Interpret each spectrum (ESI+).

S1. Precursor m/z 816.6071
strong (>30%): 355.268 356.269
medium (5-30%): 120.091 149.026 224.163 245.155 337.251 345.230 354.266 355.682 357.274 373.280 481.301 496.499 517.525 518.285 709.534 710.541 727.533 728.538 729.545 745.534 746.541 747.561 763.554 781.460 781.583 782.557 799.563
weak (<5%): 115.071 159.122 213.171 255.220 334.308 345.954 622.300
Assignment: Ion formula probably C48H82NO9+. This scan alone may not settle the call. RT 10.7 min.
Assigned peaks: 224.163 = C13H22NO2+ | 245.155 = C16H21O2+ | 334.308 = C22H40NO+ | 337.251 = C24H33O+ | 354.266 = C20H36NO4+ | 709.534 = C45H73O6+ | 710.541 = C44H72NO6+ | 727.533 = C48H71O5+ | 745.534 = C48H73O6+ | 746.541 = C47H72NO6+ | 763.554 = C48H75O7+ | 782.557 = C47H76NO8+ | 799.563 = C48H79O9+

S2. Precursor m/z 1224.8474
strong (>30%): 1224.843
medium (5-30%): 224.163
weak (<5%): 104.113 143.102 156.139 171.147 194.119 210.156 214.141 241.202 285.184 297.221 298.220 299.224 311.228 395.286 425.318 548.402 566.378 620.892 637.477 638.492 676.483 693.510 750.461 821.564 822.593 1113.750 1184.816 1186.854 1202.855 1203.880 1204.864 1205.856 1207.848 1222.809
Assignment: Tentatively CC=CCC(C)C(O)C1C(=O)NC(CC)C(=O)N(C)CC(=O)N(C)C(CC(C)C)C(=O)NC(C(C)C)C(=O)N(C)C(CC(C)C)C(=O)NC(C)C(=O)NC(C)C(=O)N(C)C(C(C)(C)C)C(=O)N(C)C(CC(C)C)C(=O)N(C)C(C(C)C)C(=O)N1C or a related isomer (C62H111N11O12, [M+Na]+). This ion alone may not settle the call. RT 10.8 min.
Assigned peaks: 156.139 = C9H18NO+ | 194.119 = C11H16NO2+ | 1184.816 = C61H111N9NaO12+ | 1224.843 = C62H111N11NaO12+ precursor

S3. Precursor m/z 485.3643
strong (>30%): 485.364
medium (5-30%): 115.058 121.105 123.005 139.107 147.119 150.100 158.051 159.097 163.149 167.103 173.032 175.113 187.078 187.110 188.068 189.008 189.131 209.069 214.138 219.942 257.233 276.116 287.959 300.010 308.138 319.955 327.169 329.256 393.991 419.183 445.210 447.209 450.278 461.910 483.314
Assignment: Ion formula probably C31H49O4+. This scan alone may not settle the call. RT 10.5 min.

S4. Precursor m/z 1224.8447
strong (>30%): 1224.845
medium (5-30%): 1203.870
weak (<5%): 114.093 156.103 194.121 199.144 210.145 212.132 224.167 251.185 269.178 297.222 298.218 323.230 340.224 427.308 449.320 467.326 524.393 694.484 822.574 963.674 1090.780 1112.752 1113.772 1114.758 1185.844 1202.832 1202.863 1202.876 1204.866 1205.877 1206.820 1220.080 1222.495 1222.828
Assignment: Likely formula C62H111N11O12 ([M+Na]+, ion C62H111N11NaO12+). This ion alone may not settle the call. RT 10.8 min.
Assigned peaks: 114.093 = C6H12NO+ | 156.103 = C8H14NO2+ | 224.167 = C13H22NO2+ | 1206.820 = C62H109N11NaO11+ | 1224.845 = C62H111N11NaO12+ precursor

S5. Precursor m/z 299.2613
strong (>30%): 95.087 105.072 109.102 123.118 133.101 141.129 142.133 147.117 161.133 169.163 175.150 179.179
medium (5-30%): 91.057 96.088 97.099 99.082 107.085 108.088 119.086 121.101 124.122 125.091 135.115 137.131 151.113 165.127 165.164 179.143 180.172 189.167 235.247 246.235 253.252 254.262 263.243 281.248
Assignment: Ion formula probably C18H35O3+. This scan alone may not settle the call. RT 10.6 min.
Ranked candidates for C18H34O3 [M+H]+: 10-Oxooctadecanoic acid, CCCCCCCCC(=O)CCCCCCCCC(=O)O: 38% | none of these: 62%
Assigned peaks: 95.087 = C7H11+ | 99.082 = C6H11O+ | 105.072 = C8H9+ | 107.085 = C8H11+ | 109.102 = C8H13+ | 119.086 = C9H11+ | 121.101 = C9H13+ | 123.118 = C9H15+ | 133.101 = C10H13+ | 135.115 = C10H15+ | 137.131 = C10H17+ | 147.117 = C11H15+ | 151.113 = C10H15O+ | 161.133 = C12H17+ | 165.164 = C12H21+ | 179.179 = C13H23+ | 253.252 = C17H33O+ | 281.248 = C18H33O2+

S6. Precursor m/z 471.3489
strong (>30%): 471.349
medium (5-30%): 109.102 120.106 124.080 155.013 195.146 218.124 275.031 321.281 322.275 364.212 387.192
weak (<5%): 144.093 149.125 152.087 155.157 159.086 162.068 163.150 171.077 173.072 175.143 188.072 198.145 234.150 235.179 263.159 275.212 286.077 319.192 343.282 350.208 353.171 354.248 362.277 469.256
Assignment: Ion formula probably C30H47O4+. This scan alone may not settle the call. RT 10.8 min.

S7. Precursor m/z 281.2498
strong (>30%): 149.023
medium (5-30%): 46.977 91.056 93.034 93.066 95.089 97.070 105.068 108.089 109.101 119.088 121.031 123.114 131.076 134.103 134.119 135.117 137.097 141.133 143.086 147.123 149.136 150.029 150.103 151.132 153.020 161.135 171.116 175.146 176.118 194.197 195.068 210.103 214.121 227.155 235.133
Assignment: Ion formula probably C18H33O2+. This scan alone may not settle the call. Some main peaks are unassigned, so the spectrum may be mixed. RT 10.6 min.

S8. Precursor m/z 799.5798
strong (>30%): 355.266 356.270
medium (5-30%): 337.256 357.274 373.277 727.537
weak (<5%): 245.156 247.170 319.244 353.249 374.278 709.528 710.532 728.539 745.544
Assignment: Tentatively CC(CCC(=O)OC1CCC2(C)C(C1)CC(O)C1C2CC(O)C2(C)C(C(C)CCC(=O)O)CCC12)C1CCC2C3C(O)CC4CC(O)CCC4(C)C3CC(O)C12C or a related isomer (C48H78O9, [M+H]+). RT 10.7 min.
Ranked candidates for C48H78O9 [M+H]+: CC(CCC(=O)OC1CCC2(C)C(C1)CC(O)C1C2CC(O)C2(C)C(C(C)CCC(=O)O)CCC12)C1CCC2C3C(O)CC4CC(O)CCC4(C)C3CC(O)C12C: 22% | CC(CCC(=O)OC(=O)CCC(C)C1CCC2C3C(O)CC4CC(O)CCC4(C)C3CC(O)C12C)C1CCC2C3C(O)CC4CC(O)CCC4(C)C3CC(O)C12C: 22% | none of these: 56%
Assigned peaks: 355.266 = C24H35O2+ | 373.277 = C24H37O3+ | 709.528 = C41H73O9+ | 727.537 = C48H71O5+

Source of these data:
The study covers: Homo sapiens, Rattus norvegicus
Mass spectrometer: maXis
Preparation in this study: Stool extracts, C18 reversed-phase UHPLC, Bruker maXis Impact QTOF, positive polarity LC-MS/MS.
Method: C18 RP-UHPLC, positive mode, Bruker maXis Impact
Material: stool
Project: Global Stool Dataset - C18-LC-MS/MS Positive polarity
Tags: Stool
Accession: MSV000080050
